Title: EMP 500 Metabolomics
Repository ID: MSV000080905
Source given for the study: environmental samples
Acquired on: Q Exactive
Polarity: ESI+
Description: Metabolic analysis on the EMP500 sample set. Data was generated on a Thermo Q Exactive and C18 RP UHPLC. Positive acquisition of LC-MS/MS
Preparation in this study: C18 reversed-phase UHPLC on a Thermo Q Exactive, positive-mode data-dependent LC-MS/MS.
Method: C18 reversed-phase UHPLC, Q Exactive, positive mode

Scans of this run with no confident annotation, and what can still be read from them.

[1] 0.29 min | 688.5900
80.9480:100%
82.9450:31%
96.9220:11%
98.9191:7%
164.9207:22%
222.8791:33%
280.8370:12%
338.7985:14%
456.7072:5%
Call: Likely inorganic or metal-containing ion.

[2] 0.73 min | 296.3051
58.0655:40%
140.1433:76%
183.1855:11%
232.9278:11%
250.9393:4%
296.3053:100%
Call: Best ion formula, uncertain: C18H38N3+.
Annotated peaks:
  m/z 296.3053 precursor
  m/z 183.1855 C11H23N2+
  m/z 140.1433 C9H18N+
  m/z 58.0655 C3H8N+

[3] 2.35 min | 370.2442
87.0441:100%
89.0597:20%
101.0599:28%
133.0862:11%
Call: Likely formula C16H32O8 ([M+NH4]+, ion C16H36NO8+).
Annotated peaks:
  m/z 133.0862 C6H13O3+
  m/z 101.0599 C5H9O2+
  m/z 89.0597 C4H9O2+
  m/z 87.0441 C4H7O2+

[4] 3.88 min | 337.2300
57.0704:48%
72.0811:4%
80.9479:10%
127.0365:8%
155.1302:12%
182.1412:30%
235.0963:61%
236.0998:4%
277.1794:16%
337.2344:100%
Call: Low-mass fragments fit 72.0811 C4H10N+, 57.0704 C4H9+.

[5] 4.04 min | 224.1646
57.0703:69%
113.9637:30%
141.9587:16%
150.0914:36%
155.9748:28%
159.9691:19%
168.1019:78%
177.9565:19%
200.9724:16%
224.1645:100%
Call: Likely formula C13H21NO2 ([M+H]+, ion C13H22NO2+).
Annotated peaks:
  m/z 224.1645 precursor
  m/z 168.1019 C9H14NO2+ (loss of C4H8)
  m/z 150.0914 C9H12NO+ (loss of C4H10O)
  m/z 57.0703 C4H9+

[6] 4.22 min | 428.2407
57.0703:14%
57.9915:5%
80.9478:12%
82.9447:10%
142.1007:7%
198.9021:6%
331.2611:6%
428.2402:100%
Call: Best ion formula, uncertain: C23H35NNaO5+. This ion alone may not settle the call.

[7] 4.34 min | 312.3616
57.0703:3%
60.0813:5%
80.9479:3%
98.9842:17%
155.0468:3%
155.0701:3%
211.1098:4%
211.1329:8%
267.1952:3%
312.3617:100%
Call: Low-mass fragments fit 60.0813 C3H10N+, 57.0703 C4H9+.

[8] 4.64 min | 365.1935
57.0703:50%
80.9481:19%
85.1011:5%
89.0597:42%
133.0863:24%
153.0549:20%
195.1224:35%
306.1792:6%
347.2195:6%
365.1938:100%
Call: Likely formula C18H30O6 ([M+Na]+, ion C18H30NaO6+). This ion alone may not settle the call.
Annotated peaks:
  m/z 365.1938 precursor
  m/z 195.1224 C8H19O5+
  m/z 153.0549 C8H9O3+
  m/z 133.0863 C6H13O3+
  m/z 89.0597 C4H9O2+
  m/z 85.1011 C6H13+
  m/z 57.0703 C4H9+

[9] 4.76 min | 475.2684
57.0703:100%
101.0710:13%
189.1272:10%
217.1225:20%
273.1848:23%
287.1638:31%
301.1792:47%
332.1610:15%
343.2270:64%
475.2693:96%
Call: Precursor loses C5H8O4 to 343.2270. Low-mass fragments fit 101.0710 C4H9N2O+, 57.0703 C4H9+.

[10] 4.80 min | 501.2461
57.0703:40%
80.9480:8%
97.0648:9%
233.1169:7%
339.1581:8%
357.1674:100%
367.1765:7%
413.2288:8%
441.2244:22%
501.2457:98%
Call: Best ion formula, uncertain: C26H38NaO8+.
Annotated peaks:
  m/z 501.2457 precursor
  m/z 441.2244 C24H34NaO6+ (loss of C2H4O2)
  m/z 413.2288 C23H34NaO5+ (loss of C3H4O3)
  m/z 367.1765 C19H27O7+
  m/z 357.1674 C19H26NaO5+
  m/z 339.1581 C19H24NaO4+
  m/z 233.1169 C14H17O3+
  m/z 97.0648 C6H9O+
  m/z 57.0703 C4H9+

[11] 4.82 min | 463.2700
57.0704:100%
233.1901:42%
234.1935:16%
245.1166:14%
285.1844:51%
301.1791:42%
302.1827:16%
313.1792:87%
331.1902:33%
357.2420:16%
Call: Best ion formula, uncertain: C26H39O7+.
Annotated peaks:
  m/z 357.2420 C23H33O3+
  m/z 331.1902 C20H27O4+
  m/z 313.1792 C20H25O3+
  m/z 301.1791 C19H25O3+
  m/z 285.1844 C19H25O2+
  m/z 245.1166 C15H17O3+
  m/z 233.1901 C16H25O+
  m/z 57.0704 C4H9+

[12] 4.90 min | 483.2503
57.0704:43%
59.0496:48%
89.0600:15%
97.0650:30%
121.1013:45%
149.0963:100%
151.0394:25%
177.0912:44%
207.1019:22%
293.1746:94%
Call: Tentative formulas, best first: C25H40O7P+ (score 0.71, explains 97%); C27H35N2O6+ (score 0.10, explains 97%). If right, neutral C25H39O7P, [M+H]+. Assuming C25H40O7P+: main product ions: 293.1746 C17H25O4+, 207.1019 C12H15O3+, 177.0912 C11H13O2+, 151.0394 C8H7O3+, 149.0963 C10H13O+, 121.1013 C9H13+, 97.0650 C6H9O+, 59.0496 C3H7O+, 57.0704 C4H9+.

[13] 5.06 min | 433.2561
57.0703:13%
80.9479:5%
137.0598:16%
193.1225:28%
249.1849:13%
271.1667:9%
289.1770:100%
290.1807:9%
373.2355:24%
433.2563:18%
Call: Best ion formula, uncertain: C23H38NaO6+.
Annotated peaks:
  m/z 433.2563 precursor
  m/z 373.2355 C21H34NaO4+ (loss of C2H4O2)
  m/z 289.1770 C16H26NaO3+
  m/z 271.1667 C16H24NaO2+
  m/z 249.1849 C16H25O2+
  m/z 193.1225 C12H17O2+
  m/z 137.0598 C8H9O2+
  m/z 57.0703 C4H9+

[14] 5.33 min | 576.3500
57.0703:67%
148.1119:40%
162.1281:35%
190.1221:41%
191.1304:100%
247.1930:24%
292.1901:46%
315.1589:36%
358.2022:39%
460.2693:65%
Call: Low-mass fragments fit 162.1281 C11H16N+, 148.1119 C10H14N+, 57.0703 C4H9+.

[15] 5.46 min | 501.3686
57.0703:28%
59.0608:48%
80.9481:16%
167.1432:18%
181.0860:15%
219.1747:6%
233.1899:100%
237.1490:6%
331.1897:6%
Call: Best ion formula, uncertain: C30H49N2O4+. This ion alone may not settle the call.
Annotated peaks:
  m/z 331.1897 C20H27O4+
  m/z 237.1490 C14H21O3+
  m/z 233.1899 C16H25O+
  m/z 219.1747 C15H23O+
  m/z 181.0860 C10H13O3+
  m/z 167.1432 C11H19O+
  m/z 59.0608 C2H7N2+
  m/z 57.0703 C4H9+

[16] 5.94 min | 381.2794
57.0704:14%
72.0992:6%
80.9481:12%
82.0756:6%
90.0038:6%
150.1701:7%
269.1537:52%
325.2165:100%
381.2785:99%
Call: Precursor loses C4H8 to 325.2165. Tentative formulas, best first: C26H37O2+ (score 0.64, explains 61%). Assuming C26H37O2+: assigned ions: 325.2165 C22H29O2+, 269.1537 C18H21O2+, 57.0704 C4H9+.

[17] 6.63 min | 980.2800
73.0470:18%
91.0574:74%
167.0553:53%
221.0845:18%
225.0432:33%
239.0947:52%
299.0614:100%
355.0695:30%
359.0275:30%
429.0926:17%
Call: Likely siloxane background ion.

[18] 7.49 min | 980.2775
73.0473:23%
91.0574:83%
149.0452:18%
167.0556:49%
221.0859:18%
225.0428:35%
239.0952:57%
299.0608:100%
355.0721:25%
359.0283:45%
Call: Likely siloxane background ion.
